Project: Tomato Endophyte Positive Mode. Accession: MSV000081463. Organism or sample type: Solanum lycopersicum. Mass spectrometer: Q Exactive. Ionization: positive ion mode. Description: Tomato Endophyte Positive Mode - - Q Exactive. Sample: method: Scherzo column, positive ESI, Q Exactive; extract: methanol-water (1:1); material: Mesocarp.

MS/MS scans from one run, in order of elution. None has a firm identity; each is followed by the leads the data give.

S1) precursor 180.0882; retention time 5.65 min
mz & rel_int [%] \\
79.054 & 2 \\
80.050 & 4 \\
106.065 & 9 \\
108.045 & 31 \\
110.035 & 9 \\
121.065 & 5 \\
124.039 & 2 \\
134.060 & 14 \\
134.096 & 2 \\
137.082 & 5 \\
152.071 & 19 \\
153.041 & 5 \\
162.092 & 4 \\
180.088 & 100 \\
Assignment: Ion C7H10N5O+, likely [M+H]+ of C7H9N5O; structure open.

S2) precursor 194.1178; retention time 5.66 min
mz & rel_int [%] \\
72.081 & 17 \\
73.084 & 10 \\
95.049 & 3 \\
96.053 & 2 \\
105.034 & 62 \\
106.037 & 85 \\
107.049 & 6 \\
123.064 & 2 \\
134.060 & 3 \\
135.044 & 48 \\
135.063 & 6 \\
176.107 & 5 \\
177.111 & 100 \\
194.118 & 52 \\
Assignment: Composition C11H16NO2+; not identified further.

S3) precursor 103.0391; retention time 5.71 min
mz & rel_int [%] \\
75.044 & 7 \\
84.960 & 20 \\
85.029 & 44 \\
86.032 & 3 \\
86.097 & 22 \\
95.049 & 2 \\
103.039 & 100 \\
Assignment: Mass differences fit H2O to 85.029, CO to 75.044. Fragments with one fitting formula: 85.029 C4H5O2+, 75.044 C3H7O2+. No confident formula. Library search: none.

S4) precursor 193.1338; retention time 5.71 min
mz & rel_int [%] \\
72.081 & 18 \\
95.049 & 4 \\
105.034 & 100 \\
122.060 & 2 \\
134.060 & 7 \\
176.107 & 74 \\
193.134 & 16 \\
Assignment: [M+H]+ of C11H16N2O; best candidate, uncertain: Aminobutyl benzamide, NCCCCNC(=O)c1ccccc1.
Peak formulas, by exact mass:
72.081 C4H10N+
105.034 C7H5O+ (C4H12N2 lost)
134.060 C8H8NO+ (C3H9N lost)
176.107 C11H14NO+ (NH3 lost)
193.134 C11H17N2O+ (precursor)
Candidates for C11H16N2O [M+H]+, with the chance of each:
Aminobutyl benzamide, NCCCCNC(=O)c1ccccc1 (68%)
none of these (32%)

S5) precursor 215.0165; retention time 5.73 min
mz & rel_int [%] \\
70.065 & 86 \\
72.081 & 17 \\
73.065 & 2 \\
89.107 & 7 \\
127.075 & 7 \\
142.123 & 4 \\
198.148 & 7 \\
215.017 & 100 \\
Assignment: Tentative formulas, best first: C4H11N2O4S2+ (57% of fragment height). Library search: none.

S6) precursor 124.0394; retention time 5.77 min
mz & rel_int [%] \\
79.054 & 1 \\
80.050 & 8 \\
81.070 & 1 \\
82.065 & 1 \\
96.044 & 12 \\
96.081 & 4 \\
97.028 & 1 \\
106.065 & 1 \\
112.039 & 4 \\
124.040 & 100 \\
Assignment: Ion C6H6NO2+, likely [M+H]+ of C6H5NO2; structure open.
Peak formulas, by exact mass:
80.050 C5H6N+ (CO2 lost)
96.044 C5H6NO+ (CO lost)
97.028 C5H5O2+ (HCN lost)
124.040 C6H6NO2+ (precursor)

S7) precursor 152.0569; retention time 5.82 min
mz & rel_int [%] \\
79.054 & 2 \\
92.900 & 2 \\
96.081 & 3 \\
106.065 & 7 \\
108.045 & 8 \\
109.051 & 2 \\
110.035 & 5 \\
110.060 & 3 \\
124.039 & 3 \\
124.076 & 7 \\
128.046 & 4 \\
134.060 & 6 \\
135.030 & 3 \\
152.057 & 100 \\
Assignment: Composition C5H6N5O+; not identified further.

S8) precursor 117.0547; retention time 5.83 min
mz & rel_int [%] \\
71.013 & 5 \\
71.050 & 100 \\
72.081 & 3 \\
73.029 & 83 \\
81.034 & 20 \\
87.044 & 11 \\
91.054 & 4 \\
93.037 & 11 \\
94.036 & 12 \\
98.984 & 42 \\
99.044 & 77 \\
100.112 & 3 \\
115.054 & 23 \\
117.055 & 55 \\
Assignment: Ion C5H9O3+, likely [M+H]+ of C5H8O3; structure open.
Peak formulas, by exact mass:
71.013 C3H3O2+ (C2H6O lost)
71.050 C4H7O+ (CH2O2 lost)
73.029 C3H5O2+ (C2H4O lost)
81.034 C5H5O+ (2 H2O lost)
87.044 C4H7O2+ (CH2O lost)
99.044 C5H7O2+ (H2O lost)
117.055 C5H9O3+ (precursor)

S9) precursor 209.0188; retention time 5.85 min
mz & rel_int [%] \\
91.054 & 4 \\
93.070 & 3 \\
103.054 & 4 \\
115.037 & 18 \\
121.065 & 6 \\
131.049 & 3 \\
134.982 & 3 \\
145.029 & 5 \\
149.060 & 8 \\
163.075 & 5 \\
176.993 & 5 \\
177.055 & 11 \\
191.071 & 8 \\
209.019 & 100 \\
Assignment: Composition C4H11NaO6P+; not identified further. A better scan would help confirm this.

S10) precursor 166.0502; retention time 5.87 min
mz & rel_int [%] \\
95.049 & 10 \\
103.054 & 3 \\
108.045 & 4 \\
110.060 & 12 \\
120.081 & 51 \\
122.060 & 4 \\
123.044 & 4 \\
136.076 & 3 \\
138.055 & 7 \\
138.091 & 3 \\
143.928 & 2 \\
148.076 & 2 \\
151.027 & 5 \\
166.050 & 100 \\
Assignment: Ion C8H8NO3+, likely [M+H]+ of C8H7NO3; structure open.

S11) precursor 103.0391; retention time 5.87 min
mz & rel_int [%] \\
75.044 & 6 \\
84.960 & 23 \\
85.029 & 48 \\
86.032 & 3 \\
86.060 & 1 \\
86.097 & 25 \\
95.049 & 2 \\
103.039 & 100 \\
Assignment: Mass differences fit H2O to 85.029, CO to 75.044. Fragments with one fitting formula: 85.029 C4H5O2+, 75.044 C3H7O2+. No confident formula. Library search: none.

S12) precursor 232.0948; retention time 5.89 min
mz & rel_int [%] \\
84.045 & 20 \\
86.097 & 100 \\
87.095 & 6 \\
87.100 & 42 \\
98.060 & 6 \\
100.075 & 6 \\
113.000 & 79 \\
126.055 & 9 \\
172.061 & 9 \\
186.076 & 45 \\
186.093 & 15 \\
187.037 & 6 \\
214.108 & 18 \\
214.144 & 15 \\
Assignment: Ion formula probably C11H15NNaO3+. This ion alone may not settle the call.
Peak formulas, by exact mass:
84.045 C4H6NO+
86.097 C5H12N+
98.060 C5H8NO+
100.075 C5H10NO+
126.055 C6H8NO2+
187.037 C9H8NaO3+ (C2H7N lost)

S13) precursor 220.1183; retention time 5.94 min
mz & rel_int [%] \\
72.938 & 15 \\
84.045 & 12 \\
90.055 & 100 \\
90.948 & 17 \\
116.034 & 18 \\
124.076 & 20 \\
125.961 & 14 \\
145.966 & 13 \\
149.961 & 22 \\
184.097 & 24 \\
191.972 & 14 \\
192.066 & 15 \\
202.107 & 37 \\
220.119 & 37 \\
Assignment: [M+H]+ of C9H17NO5; best candidate, uncertain: pantothenic acid, CC(C)(CO)C(O)C(=O)NCCC(=O)O.
Peak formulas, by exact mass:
84.045 C4H6NO+
90.055 C3H8NO2+
116.034 C4H6NO3+
124.076 C7H10NO+ (C2H8O4 lost)
184.097 C9H14NO3+ (2 H2O lost)
202.107 C9H16NO4+ (H2O lost)
220.119 C9H18NO5+ (precursor)
Candidates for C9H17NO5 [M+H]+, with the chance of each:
pantothenic acid, CC(C)(CO)C(O)C(=O)NCCC(=O)O (56%)
none of these (44%)

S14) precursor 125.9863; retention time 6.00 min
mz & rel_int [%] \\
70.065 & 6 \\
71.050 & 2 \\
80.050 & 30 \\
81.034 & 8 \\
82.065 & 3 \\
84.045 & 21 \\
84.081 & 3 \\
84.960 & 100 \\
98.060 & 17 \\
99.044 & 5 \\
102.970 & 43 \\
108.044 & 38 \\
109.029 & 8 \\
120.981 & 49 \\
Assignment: Likely calcium adduct ion: CaC3H4NO2+.

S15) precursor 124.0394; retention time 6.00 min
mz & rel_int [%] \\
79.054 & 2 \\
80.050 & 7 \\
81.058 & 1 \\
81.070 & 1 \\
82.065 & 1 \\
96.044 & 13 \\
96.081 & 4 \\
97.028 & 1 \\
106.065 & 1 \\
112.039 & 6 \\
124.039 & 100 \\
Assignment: Ion C6H6NO2+, likely [M+H]+ of C6H5NO2; structure open.
Peak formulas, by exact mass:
80.050 C5H6N+ (CO2 lost)
96.044 C5H6NO+ (CO lost)
97.028 C5H5O2+ (HCN lost)
124.039 C6H6NO2+ (precursor)

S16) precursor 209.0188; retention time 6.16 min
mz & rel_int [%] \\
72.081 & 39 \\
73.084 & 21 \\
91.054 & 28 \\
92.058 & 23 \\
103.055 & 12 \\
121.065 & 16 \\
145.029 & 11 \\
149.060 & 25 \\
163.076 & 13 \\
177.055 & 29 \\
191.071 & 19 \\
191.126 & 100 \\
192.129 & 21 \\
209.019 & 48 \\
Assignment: Composition C4H11NaO6P+; not identified further. A better scan would help confirm this. Much of the strong signal is not assigned to this ion.

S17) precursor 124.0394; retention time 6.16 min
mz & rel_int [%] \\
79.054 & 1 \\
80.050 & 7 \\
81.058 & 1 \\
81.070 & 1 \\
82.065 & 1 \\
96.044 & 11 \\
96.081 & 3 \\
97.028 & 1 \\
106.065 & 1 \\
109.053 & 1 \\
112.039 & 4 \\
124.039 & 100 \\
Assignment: Ion C6H6NO2+, likely [M+H]+ of C6H5NO2; structure open.
Peak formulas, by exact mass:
80.050 C5H6N+ (CO2 lost)
96.044 C5H6NO+ (CO lost)
97.028 C5H5O2+ (HCN lost)
124.039 C6H6NO2+ (precursor)

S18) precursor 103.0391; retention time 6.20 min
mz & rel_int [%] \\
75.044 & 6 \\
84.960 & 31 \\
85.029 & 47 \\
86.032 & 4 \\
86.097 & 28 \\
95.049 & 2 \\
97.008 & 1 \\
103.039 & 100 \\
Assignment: Mass differences fit H2O to 85.029, CO to 75.044. Fragments with one fitting formula: 85.029 C4H5O2+, 75.044 C3H7O2+. No confident formula. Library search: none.

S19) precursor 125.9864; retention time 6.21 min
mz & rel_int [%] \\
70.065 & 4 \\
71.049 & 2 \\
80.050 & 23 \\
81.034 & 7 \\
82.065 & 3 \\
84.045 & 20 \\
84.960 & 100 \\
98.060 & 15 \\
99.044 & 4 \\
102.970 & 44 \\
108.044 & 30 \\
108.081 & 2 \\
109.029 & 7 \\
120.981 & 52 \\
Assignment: Likely calcium adduct ion: CaC3H4NO2+.

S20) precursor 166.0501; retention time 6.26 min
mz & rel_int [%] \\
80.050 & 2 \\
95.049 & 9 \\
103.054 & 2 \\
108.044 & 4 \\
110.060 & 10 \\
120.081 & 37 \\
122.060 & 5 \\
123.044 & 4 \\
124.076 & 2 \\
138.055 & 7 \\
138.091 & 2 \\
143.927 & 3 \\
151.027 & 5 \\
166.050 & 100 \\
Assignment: Ion C8H8NO3+, likely [M+H]+ of C8H7NO3; structure open.
Peak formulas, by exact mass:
80.050 C5H6N+ (C3H2O3 lost)
95.049 C6H7O+ (C2HNO2 lost)
108.044 C6H6NO+ (C2H2O2 lost)
110.060 C6H8NO+ (C2O2 lost)
122.060 C7H8NO+ (CO2 lost)
123.044 C7H7O2+ (HNCO lost)
138.055 C7H8NO2+ (CO lost)
151.027 C7H5NO3+•
166.050 C8H8NO3+ (precursor)
Candidates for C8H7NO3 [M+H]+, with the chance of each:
Coixol, COc1ccc2nc(O)oc2c1 (45%)
5-methoxy-3H-1,3-benzoxazol-2-one, COc1ccc2oc(=O)[nH]c2c1 (11%)
none of these (44%)

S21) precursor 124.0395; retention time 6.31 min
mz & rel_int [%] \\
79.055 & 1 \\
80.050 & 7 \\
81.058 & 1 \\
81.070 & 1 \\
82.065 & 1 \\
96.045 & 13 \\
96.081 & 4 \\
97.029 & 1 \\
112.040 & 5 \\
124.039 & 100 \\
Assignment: Ion C6H6NO2+, likely [M+H]+ of C6H5NO2; structure open.
Peak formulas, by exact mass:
80.050 C5H6N+ (CO2 lost)
96.045 C5H6NO+ (CO lost)
97.029 C5H5O2+ (HCN lost)
124.039 C6H6NO2+ (precursor)

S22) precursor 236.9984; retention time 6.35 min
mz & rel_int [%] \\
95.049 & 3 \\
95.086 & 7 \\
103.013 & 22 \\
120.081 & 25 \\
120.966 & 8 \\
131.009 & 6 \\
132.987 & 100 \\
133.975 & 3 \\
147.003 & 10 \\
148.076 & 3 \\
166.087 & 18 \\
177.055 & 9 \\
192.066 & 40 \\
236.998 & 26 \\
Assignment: No confident formula. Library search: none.

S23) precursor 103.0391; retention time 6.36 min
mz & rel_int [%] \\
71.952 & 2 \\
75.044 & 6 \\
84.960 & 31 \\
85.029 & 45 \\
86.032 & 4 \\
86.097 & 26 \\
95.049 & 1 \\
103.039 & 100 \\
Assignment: Mass differences fit H2O to 85.029, CO to 75.044. Fragments with one fitting formula: 85.029 C4H5O2+, 75.044 C3H7O2+. No confident formula. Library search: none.

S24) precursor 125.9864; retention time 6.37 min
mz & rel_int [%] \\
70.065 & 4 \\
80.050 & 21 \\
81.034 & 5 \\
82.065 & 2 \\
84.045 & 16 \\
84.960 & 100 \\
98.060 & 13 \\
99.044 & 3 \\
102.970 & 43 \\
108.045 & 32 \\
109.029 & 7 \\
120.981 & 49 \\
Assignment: Likely calcium adduct ion: CaC3H4NO2+.

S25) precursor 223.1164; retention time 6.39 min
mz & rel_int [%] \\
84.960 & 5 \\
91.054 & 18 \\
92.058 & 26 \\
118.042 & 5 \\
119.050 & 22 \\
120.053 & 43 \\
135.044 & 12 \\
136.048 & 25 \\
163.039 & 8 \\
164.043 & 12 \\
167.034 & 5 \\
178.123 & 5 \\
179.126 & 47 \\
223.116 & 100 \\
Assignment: Composition C12H16NO3+; not identified further. The selected precursor is its M+1 isotope peak.

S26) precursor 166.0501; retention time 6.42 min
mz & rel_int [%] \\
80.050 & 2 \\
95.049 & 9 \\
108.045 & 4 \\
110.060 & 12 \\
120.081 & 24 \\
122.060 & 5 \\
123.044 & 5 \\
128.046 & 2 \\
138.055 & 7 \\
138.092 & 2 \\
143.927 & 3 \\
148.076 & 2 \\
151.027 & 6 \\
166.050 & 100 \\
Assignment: Ion C8H8NO3+, likely [M+H]+ of C8H7NO3; structure open.
Peak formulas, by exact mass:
80.050 C5H6N+ (C3H2O3 lost)
95.049 C6H7O+ (C2HNO2 lost)
108.045 C6H6NO+ (C2H2O2 lost)
110.060 C6H8NO+ (C2O2 lost)
122.060 C7H8NO+ (CO2 lost)
123.044 C7H7O2+ (HNCO lost)
138.055 C7H8NO2+ (CO lost)
151.027 C7H5NO3+•
166.050 C8H8NO3+ (precursor)
Candidates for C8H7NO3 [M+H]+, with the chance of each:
Coixol, COc1ccc2nc(O)oc2c1 (45%)
5-methoxy-3H-1,3-benzoxazol-2-one, COc1ccc2oc(=O)[nH]c2c1 (11%)
none of these (44%)

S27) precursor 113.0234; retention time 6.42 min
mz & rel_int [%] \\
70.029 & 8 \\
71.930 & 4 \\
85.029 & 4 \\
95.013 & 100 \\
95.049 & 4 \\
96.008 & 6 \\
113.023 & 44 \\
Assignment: Tentatively 2-Furoic acid, O=C(O)c1ccco1 or a related isomer (C5H4O3, [M+H]+). Class: Furans.
Peak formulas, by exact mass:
85.029 C4H5O2+ (CO lost)
95.013 C5H3O2+ (H2O lost)
113.023 C5H5O3+ (precursor)
Candidates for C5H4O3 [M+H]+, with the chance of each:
2-Furoic acid, O=C(O)c1ccco1 (42%)
3-Furoic acid, O=C(O)c1ccoc1 (3%)
none of these (55%)

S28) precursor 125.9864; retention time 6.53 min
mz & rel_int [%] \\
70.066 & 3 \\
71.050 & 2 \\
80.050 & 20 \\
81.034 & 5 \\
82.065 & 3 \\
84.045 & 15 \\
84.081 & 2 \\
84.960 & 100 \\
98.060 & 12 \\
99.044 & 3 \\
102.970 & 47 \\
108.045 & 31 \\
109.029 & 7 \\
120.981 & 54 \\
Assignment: Likely calcium adduct ion: CaC3H4NO2+.

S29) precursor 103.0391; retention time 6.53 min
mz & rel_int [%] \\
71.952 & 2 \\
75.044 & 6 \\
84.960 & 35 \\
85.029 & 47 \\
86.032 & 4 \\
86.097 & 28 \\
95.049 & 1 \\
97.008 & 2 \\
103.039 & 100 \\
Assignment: Mass differences fit H2O to 85.029, CO to 75.044. Fragments with one fitting formula: 85.029 C4H5O2+, 75.044 C3H7O2+. No confident formula. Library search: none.
